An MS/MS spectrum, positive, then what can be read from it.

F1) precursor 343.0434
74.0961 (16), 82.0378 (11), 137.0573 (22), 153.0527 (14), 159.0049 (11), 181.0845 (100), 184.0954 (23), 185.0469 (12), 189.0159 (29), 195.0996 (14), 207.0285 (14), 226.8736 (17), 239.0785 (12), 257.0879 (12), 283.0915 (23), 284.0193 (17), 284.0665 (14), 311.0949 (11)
Low-mass fragments fit 74.0961 C4H12N+. No confident formula. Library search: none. It comes off at 3.7 min.

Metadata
Preparation in this study: Apple peel and flesh extracted together with methanol; reverse-phase C18 LC, Agilent 6545 Q-TOF, positive ESI, iterative data-dependent MS/MS at 20 and 40 eV collision energy.
Run type: pooled QC
Method: positive ESI, C18, iterative data-dependent MS/MS, collision energy 20 eV
Project: Apple Fruit Methanolic Extraction of Metabolites - Data Dependent LC-MSMS
